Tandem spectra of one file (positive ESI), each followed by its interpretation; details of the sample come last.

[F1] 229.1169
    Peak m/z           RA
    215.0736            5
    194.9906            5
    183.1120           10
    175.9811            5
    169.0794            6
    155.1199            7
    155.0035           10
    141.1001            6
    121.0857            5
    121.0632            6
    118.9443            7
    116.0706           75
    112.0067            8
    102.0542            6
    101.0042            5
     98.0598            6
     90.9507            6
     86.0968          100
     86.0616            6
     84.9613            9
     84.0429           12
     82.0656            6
Tentative composition C10H17N2O4+. This scan alone may not settle the call. Confidence 0.81. Observed at 116 s.
Peak formulas, by exact mass: m/z 183.1120 C9H15N2O2+ (CH2O2 lost); m/z 121.0857 C5H13O3+; m/z 116.0706 C5H10NO2+; m/z 102.0542 C4H8NO2+; m/z 98.0598 C5H8NO+; m/z 86.0968 C5H12N+; m/z 82.0656 C5H8N+

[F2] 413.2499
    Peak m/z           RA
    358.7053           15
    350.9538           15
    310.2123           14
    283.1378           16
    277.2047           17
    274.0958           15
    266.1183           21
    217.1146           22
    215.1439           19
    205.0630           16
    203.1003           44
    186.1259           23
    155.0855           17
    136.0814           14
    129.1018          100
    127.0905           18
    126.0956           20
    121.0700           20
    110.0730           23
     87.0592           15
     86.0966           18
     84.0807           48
Low-mass fragments fit 155.0855 C12H11+, 86.0966 C5H12N+, 84.0807 C5H10N+. Commonly read as 86.0966 (leucine or isoleucine immonium), 84.0807 (lysine or pipecolate immonium), though other structures fit. No formula scored well. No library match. Observed at 131 s.

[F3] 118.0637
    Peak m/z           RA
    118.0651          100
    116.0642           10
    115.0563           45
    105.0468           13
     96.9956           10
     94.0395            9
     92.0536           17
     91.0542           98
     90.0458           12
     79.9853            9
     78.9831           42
Low-mass fragments fit 91.0542 C7H7+. Commonly read as 91.0542 (benzyl or tropylium), though other structures fit. No formula scored well. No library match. Observed at 115 s.

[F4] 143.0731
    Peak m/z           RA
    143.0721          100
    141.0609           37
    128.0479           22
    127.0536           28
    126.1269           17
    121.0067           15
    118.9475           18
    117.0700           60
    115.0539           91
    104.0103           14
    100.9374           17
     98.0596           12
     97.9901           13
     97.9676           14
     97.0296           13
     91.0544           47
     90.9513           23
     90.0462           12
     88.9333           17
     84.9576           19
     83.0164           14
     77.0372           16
Low-mass fragments fit 127.0536 C10H7+, 115.0539 C9H7+. No formula scored well. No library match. Observed at 118 s.

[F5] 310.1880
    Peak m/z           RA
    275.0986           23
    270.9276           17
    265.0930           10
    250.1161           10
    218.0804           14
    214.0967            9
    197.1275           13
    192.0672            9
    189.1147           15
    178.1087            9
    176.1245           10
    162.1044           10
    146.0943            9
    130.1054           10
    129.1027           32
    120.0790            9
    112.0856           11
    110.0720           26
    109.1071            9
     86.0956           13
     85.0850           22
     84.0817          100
Low-mass fragments fit 129.1027 C6H13N2O+, 86.0956 C5H12N+. No formula scored well. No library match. Observed at 129 s.

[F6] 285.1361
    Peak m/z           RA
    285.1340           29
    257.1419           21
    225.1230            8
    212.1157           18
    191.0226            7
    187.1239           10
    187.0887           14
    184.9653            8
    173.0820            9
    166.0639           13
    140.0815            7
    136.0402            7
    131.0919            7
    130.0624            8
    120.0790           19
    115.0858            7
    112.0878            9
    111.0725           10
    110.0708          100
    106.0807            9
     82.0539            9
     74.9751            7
Likely formula C15H16N4O2 ([M+H]+, ion C15H17N4O2+). This scan alone may not settle the call. Confidence 0.74. Observed at 106 s.
Chance of each structure for C15H16N4O2 [M+H]+: CYCLO(-HIS-PHE), O=C1NC(Cc2cnc[nH]2)C(=O)NC1Cc1ccccc1 (0.25); something else (0.75)
Peak formulas, by exact mass: m/z 285.1340 C15H17N4O2+ (precursor); m/z 187.1239 C12H15N2+ (C3H2N2O2 lost); m/z 173.0820 C9H9N4+; m/z 140.0815 C6H10N3O+; m/z 136.0402 C7H6NO2+; m/z 131.0919 C4H11N4O+; m/z 115.0858 C5H11N2O+; m/z 112.0878 C5H10N3+; m/z 110.0708 C5H8N3+

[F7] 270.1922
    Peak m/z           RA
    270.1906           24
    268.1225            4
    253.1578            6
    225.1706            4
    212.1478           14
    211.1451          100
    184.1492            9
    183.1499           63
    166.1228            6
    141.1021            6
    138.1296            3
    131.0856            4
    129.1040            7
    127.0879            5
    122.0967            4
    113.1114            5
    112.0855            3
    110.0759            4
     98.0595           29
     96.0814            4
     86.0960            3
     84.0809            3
[M+H]+ of C12H23N5O2; a weak lead is cyclo(L-Leu-Arg), CC(C)CC1NC(=O)C(CCCNC(=N)N)NC1=O or something close to it. Likely class: Carboxylic acids and derivatives. Confidence 0.59. Observed at 97 s.
Chance of each structure for C12H23N5O2 [M+H]+: cyclo(L-Leu-Arg), CC(C)CC1NC(=O)C(CCCNC(=N)N)NC1=O (0.59); CCC(C)C1NC(=O)C(CCCNC(=N)N)NC1=O (in silico) (0.05); something else (0.36)
Peak formulas, by exact mass: m/z 270.1906 C12H24N5O2+ (precursor); m/z 211.1451 C11H19N2O2+ (CH5N3 lost); m/z 183.1499 C10H19N2O+ (C2H5N3O lost); m/z 166.1228 C10H16NO+; m/z 141.1021 C7H13N2O+; m/z 122.0967 C8H12N+; m/z 98.0595 C5H8NO+

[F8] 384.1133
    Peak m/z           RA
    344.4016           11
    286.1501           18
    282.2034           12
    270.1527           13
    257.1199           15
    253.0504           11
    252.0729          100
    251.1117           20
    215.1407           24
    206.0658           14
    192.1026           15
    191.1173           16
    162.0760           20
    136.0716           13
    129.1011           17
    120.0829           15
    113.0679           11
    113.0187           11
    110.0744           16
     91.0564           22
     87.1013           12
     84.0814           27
[M+H]+ of C14H17N5O8; a weak lead is S-N6-succinyladenosine, O=C(O)CC(Nc1ncnc2c1ncn2C1OC(CO)C(O)C1O)C(=O)O or something close to it. This scan alone may not settle the call. Confidence 0.64. Observed at 98 s.
Chance of each structure for C14H17N5O8 [M+H]+: S-N6-succinyladenosine, O=C(O)CC(Nc1ncnc2c1ncn2C1OC(CO)C(O)C1O)C(=O)O (0.45); something else (0.55)
Peak formulas, by exact mass: m/z 252.0729 C9H10N5O4+; m/z 206.0658 C7H12NO6+; m/z 192.1026 C11H14NO2+; m/z 191.1173 C11H15N2O+; m/z 162.0760 C6H12NO4+; m/z 136.0716 C3H10N3O3+; m/z 84.0814 C5H10N+

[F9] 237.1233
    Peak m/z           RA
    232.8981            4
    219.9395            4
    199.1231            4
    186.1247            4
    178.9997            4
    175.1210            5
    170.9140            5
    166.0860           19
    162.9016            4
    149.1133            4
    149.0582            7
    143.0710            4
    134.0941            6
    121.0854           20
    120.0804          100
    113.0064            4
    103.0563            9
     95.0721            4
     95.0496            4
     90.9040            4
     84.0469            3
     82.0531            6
Likely formula C12H16N2O3 ([M+H]+, ion C12H17N2O3+). Likely class: Carboxylic acids and derivatives. Confidence 0.88. Observed at 111 s.
Chance of each structure for C12H16N2O3 [M+H]+: beta-Ala-Phe, NCCC(=O)NC(Cc1ccccc1)C(=O)O (0.21); Ala-phe, CC(N)C(=O)NC(Cc1ccccc1)C(=O)O (0.06); 2-(ethylcarbamoylamino)-3-phenylpropanoic acid, CCNC(=O)NC(Cc1ccccc1)C(=O)O (0.03); something else (0.70)
Peak formulas, by exact mass: m/z 166.0860 C9H12NO2+ (C3H5NO lost); m/z 120.0804 C8H10N+

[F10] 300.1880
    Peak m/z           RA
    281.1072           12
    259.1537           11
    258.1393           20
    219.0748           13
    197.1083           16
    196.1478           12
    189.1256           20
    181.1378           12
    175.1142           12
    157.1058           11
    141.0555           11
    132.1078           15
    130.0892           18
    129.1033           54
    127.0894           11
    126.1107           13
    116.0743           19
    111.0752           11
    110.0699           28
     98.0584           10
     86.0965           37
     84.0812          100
Low-mass fragments fit 86.0965 C5H12N+, 84.0812 C5H10N+. Commonly read as 86.0965 (leucine or isoleucine immonium), 84.0812 (lysine or pipecolate immonium), though other structures fit. No formula scored well. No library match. Observed at 131 s.

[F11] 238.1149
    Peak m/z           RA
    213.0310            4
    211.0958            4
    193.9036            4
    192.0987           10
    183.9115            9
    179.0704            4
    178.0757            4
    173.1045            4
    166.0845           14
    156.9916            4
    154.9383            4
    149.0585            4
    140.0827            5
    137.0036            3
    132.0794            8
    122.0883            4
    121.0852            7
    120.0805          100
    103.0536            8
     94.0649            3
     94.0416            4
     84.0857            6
No formula scored well. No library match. Observed at 116 s.

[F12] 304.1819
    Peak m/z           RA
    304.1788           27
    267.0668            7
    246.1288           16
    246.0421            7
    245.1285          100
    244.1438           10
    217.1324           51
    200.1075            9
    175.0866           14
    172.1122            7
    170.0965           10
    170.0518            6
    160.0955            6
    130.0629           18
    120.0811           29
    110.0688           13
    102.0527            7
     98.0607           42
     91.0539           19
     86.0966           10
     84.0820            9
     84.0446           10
Low-mass fragments fit 172.1122 C12H14N+, 170.0965 C12H12N+, 120.0811 C8H10N+, 98.0607 C5H8NO+, 91.0539 C7H7+, 86.0966 C5H12N+, 84.0446 C4H6NO+. Commonly read as 120.0811 (phenylalanine immonium), 91.0539 (benzyl or tropylium), though other structures fit. No formula scored well. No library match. Observed at 117 s.

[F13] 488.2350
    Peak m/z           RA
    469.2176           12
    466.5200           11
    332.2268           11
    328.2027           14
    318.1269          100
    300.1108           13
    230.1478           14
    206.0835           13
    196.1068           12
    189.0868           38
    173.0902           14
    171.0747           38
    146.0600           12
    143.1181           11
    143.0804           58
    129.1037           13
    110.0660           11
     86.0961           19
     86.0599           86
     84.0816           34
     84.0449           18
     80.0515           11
Tentative composition C20H34N5O9+. Confidence 0.59. Observed at 131 s.
Chance of each structure for C20H33N5O9 [M+H]+: CC(C)CC(NC(=O)CN)C(=O)N1CC(O)CC1C(=O)NCC(=O)NC(CCC(=O)O)C(=O)O (0.39); something else (0.61)
Peak formulas, by exact mass: m/z 469.2176 C20H31N5O8+•; m/z 328.2027 C19H26N3O2+; m/z 318.1269 C7H20N5O9+; m/z 206.0835 C14H10N2+•; m/z 189.0868 C7H13N2O4+; m/z 171.0747 C5H9N5O2+•; m/z 146.0600 C9H8NO+; m/z 143.1181 C7H15N2O+; m/z 86.0961 C5H12N+; m/z 86.0599 C4H8NO+; m/z 84.0816 C5H10N+; m/z 84.0449 C4H6NO+

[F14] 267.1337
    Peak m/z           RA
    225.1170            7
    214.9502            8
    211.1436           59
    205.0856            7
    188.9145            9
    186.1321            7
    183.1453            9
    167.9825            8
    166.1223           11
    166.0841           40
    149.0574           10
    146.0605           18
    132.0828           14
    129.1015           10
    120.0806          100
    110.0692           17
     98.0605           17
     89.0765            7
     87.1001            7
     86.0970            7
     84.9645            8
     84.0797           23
Likely formula C13H18N2O4 ([M+H]+, ion C13H19N2O4+). Likely class: Carboxylic acids and derivatives. Confidence 0.80. Observed at 114 s.
Chance of each structure for C13H18N2O4 [M+H]+: H-Thr-Phe-OH, CC(O)C(N)C(=O)NC(Cc1ccccc1)C(=O)O (0.23); 2-(2-hydroxypropylcarbamoylamino)-3-phenylpropanoic acid, CC(O)CNC(=O)NC(Cc1ccccc1)C(=O)O (0.06); something else (0.71)
Peak formulas, by exact mass: m/z 211.1436 C11H19N2O2+ (C2O2 lost); m/z 205.0856 C12H13O3+ (CH6N2O lost); m/z 166.1223 C10H16NO+; m/z 146.0605 C9H8NO+; m/z 129.1015 C6H13N2O+; m/z 120.0806 C8H10N+; m/z 98.0605 C5H8NO+; m/z 86.0970 C5H12N+

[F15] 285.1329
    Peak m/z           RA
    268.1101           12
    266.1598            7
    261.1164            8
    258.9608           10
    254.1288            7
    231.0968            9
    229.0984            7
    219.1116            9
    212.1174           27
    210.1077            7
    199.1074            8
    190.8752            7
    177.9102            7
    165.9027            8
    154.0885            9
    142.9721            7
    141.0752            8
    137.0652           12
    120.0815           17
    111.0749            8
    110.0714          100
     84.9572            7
Tentative composition C15H17N4O2+. This scan alone may not settle the call. Confidence 0.72. Observed at 105 s.
Chance of each structure for C15H16N4O2 [M+H]+: CYCLO(-HIS-PHE), O=C1NC(Cc2cnc[nH]2)C(=O)NC1Cc1ccccc1 (0.14); something else (0.86)
Peak formulas, by exact mass: m/z 229.0984 C13H13N2O2+ (C2H4N2 lost); m/z 219.1116 C12H15N2O2+ (C3H2N2 lost); m/z 212.1174 C13H14N3+ (C2H3NO2 lost); m/z 120.0815 C8H10N+; m/z 110.0714 C5H8N3+

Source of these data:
Acquired on: maXis
Preparation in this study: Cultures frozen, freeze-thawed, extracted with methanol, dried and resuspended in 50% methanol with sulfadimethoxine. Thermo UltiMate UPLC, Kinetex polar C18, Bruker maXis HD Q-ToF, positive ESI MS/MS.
Medium: fecal culture medium with bile salts
Extract: methanol
Time: 72 h anaerobic incubation
Method: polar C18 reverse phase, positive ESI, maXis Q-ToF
Run type: medium control
Strain: Propionibacterium acnes HL043PA2
Dataset: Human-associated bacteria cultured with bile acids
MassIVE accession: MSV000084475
